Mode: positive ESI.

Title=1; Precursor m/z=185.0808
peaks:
- 97.065 | 5 [C6H9O+],
- 111.081 | 6 [C7H11O+],
- 114.956 | 30,
- 115.964 | 15,
- 116.972 | 15,
- 117.980 | 13,
- 125.060 | 10 [C7H9O2+],
- 161.908 | 11,
- 161.970 | 5,
- 170.057 | 130 [C8H10O4+•],
- 185.081 | 999 [C9H13O4+ precursor]
$$$$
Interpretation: C9H13O4+; most likely C9H12O4 as [M+H]+. No structure assigned. It comes off at 2.9 min.
Candidates for C9H12O4 [M+H]+, with the chance of each: 2,3-dimethoxy-5,6-dimethylpyran-4-one, COc1oc(C)c(C)c(=O)c1OC: 6%; ubiquinol-0, COc1c(O)cc(C)c(O)c1OC: 4%; 3-hydroxy-4,5-dimethoxy-2-methylcyclohexa-2,4-dien-1-one, COC1=C(OC)C(O)=C(C)C(=O)C1: 3%; something else: 87%

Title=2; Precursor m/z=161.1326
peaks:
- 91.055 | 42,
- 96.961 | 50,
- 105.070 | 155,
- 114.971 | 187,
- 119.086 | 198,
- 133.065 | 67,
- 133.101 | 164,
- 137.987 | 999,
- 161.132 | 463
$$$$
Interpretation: Best ion formula, uncertain: C12H17+. This scan alone may not settle the call. Some main peaks are unassigned, so the spectrum may be mixed. It comes off at 3.3 min.

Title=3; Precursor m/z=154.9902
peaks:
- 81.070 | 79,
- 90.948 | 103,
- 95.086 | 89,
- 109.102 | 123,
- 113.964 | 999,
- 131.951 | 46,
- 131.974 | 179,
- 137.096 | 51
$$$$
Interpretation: Likely iron adduct ion: FeC4H7N2O+. It comes off at 3.3 min.

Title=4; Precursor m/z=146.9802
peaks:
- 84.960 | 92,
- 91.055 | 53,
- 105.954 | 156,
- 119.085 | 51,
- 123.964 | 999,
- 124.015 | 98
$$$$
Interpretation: Likely inorganic or metal-containing ion. This scan alone may not settle the call. It comes off at 3.2 min.

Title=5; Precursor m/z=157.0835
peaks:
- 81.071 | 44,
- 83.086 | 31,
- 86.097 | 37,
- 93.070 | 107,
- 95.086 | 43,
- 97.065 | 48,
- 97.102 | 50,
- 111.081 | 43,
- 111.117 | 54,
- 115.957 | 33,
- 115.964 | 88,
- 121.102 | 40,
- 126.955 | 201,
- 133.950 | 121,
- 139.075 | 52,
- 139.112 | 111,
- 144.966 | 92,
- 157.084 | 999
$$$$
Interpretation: No confident formula. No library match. It comes off at 3.0 min.

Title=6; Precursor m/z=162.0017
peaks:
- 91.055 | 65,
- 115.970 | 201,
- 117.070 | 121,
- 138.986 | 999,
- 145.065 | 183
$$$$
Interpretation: Likely inorganic or metal-containing ion. It comes off at 3.2 min.

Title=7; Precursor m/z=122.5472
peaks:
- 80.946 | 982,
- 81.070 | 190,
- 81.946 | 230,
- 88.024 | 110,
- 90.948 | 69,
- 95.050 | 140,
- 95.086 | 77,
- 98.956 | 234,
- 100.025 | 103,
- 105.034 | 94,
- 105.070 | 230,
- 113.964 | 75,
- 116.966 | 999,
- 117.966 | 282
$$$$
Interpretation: No confident formula. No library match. It comes off at 2.9 min.

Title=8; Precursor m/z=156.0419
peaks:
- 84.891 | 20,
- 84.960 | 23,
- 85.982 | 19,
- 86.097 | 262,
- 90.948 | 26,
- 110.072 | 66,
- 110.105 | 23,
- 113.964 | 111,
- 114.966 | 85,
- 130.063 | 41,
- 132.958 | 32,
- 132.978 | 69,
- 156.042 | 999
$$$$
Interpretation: No confident formula. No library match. It comes off at 3.2 min.

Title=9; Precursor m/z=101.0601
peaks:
- 83.050 | 999 [C5H7O+],
- 89.002 | 202,
- 90.001 | 89,
- 101.060 | 520 [C5H9O2+ precursor]
$$$$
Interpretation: C5H9O2+; most likely C5H8O2 as [M+H]+. No structure assigned. It comes off at 2.9 min.
Candidates for C5H8O2 [M+H]+, with the chance of each: Glutaraldehyde, O=CCCCC=O: 14%; 3,3-Dimethylacrylic acid, CC(C)=CC(=O)O: 3%; something else: 83%

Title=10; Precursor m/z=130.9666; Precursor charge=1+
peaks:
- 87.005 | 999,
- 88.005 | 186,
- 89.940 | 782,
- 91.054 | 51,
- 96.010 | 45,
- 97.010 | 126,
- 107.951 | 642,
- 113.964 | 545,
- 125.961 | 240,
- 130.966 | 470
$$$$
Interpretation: Likely inorganic or metal-containing ion. It comes off at 3.3 min.

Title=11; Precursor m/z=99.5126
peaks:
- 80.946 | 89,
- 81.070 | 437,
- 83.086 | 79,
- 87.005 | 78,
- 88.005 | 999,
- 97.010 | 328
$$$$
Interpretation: No confident formula. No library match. It comes off at 3.0 min.

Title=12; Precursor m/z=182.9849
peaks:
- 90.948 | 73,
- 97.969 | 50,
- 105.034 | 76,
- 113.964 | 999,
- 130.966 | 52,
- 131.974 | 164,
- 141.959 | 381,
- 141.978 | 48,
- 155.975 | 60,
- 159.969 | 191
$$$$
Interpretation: Likely inorganic or metal-containing ion. It comes off at 3.0 min.

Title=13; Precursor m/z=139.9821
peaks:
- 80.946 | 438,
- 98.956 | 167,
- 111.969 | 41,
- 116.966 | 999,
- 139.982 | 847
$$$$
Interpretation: Likely inorganic or metal-containing ion. It comes off at 3.3 min.

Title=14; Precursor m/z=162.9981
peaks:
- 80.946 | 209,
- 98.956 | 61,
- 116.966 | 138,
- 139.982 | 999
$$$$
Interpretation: Likely inorganic or metal-containing ion. It comes off at 2.9 min.

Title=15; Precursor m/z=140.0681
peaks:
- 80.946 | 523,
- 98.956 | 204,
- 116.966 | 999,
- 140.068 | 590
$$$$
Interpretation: Likely inorganic or metal-containing ion. It comes off at 3.0 min.

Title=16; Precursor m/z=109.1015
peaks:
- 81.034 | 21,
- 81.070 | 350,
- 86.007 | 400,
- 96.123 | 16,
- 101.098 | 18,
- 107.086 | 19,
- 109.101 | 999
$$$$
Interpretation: Best ion formula, uncertain: C8H13+. This scan alone may not settle the call. It comes off at 3.3 min.

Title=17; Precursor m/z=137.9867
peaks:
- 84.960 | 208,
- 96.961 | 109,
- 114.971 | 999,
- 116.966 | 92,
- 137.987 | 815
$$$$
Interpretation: Likely inorganic or metal-containing ion. It comes off at 3.3 min.

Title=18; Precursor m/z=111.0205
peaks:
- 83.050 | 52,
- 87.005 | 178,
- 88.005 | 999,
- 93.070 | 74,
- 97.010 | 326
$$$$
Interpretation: No confident formula. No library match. It comes off at 2.9 min.

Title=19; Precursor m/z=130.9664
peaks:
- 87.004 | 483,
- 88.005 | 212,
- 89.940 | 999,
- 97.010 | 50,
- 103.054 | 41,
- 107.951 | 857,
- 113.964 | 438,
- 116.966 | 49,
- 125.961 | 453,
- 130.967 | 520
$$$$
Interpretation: Likely inorganic or metal-containing ion. It comes off at 3.0 min.

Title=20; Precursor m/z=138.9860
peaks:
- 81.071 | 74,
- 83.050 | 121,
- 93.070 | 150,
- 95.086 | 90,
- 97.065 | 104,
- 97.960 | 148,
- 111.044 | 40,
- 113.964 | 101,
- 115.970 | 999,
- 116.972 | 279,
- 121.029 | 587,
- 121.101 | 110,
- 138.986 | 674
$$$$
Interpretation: No confident formula. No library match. It comes off at 3.4 min.

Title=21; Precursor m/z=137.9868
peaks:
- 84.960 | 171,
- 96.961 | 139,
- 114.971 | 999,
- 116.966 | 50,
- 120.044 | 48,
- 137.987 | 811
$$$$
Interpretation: Likely inorganic or metal-containing ion. It comes off at 2.8 min.

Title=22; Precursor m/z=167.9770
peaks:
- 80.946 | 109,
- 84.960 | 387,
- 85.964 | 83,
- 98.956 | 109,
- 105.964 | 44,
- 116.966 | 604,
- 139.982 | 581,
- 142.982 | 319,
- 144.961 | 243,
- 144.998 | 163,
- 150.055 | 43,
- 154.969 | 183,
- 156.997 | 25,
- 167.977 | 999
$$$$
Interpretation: Likely inorganic or metal-containing ion. It comes off at 3.4 min.

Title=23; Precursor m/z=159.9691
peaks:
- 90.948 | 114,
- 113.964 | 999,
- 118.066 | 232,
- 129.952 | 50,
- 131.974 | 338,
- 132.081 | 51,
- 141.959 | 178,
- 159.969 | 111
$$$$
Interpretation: Likely inorganic or metal-containing ion. It comes off at 3.3 min.

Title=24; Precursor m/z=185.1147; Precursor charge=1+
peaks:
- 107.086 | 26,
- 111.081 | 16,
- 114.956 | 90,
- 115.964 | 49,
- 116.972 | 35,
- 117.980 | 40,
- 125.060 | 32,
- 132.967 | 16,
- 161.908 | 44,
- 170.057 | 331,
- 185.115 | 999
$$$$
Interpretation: Likely inorganic or metal-containing ion. This scan alone may not settle the call. It comes off at 2.9 min.

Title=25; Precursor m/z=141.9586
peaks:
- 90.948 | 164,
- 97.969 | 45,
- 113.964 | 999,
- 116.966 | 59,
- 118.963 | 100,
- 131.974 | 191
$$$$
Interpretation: Likely inorganic or metal-containing ion. It comes off at 3.3 min.

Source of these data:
Source: Streptomyces albus
Instrument: Q Exactive
Study design: Streptomyces albus ATCC 21838 was grown on ISP2 agar and extracted with butanol and methanol to profile its metabolites.
Preparation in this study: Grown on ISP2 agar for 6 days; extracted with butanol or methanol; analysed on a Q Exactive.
Strain: ATCC 21838
Time: 6 days
Medium: ISP2 agar
Data set: Streptomyces albus ATCC 21838
